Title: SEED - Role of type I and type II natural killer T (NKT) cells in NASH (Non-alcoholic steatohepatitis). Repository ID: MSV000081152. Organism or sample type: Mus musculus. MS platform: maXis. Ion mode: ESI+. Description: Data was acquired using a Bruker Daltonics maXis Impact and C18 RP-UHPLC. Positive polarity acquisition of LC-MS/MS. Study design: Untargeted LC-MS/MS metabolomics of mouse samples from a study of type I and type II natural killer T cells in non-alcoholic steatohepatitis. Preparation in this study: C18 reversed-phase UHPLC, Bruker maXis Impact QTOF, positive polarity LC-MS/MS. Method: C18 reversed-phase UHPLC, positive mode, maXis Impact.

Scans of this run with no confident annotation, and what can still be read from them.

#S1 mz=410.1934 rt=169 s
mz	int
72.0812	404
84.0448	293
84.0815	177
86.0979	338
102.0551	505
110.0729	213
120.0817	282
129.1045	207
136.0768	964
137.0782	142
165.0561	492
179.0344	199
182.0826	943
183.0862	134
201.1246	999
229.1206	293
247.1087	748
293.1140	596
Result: [M+H]+ of C19H27N3O7; a weak lead is Glu-Val-Tyr, CC(C)C(NC(=O)C(N)CCC(=O)O)C(=O)NC(Cc1ccc(O)cc1)C(=O)O or something close to it.
Assigned peaks: 293.1140 C14H17N2O5+ | 247.1087 C13H15N2O3+ | 229.1206 C10H17N2O4+ | 201.1246 C9H17N2O3+ | 182.0826 C9H12NO3+ | 179.0344 C9H7O4+ | 165.0561 C9H9O3+ | 136.0768 C8H10NO+ | 120.0817 C8H10N+ | 110.0729 C5H8N3+ | 102.0551 C4H8NO2+ | 86.0979 C5H12N+ | 84.0815 C5H10N+ | 84.0448 C4H6NO+ | 72.0812 C4H10N+
Candidates for C19H27N3O7 [M+H]+, with the chance of each: Glu-Val-Tyr, CC(C)C(NC(=O)C(N)CCC(=O)O)C(=O)NC(Cc1ccc(O)cc1)C(=O)O 0.08 | Val-Glu-Tyr, CC(C)C(N)C(=O)NC(CCC(=O)O)C(=O)NC(Cc1ccc(O)cc1)C(=O)O 0.05 | none of these 0.87

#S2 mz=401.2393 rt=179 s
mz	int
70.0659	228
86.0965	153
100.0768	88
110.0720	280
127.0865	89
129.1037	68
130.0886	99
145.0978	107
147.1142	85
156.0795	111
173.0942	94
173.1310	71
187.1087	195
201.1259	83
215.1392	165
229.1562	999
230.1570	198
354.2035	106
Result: Fragments with one fitting formula: 145.0978 C6H13N2O2+, 86.0965 C5H12N+, 70.0659 C4H8N+. Often a marker: 86.0965 (leucine or isoleucine immonium), 70.0659 (proline immonium); isomers are possible. No formula scored well. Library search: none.

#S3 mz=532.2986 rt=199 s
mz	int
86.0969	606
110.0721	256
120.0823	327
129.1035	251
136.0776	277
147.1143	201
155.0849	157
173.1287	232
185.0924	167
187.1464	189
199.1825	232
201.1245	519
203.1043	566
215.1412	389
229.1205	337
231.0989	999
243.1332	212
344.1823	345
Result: Fragments with one fitting formula: 136.0776 C8H10NO+, 120.0823 C8H10N+, 86.0969 C5H12N+. Often a marker: 136.0776 (tyrosine immonium), 120.0823 (phenylalanine immonium), 86.0969 (leucine or isoleucine immonium); isomers are possible. No formula scored well. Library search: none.
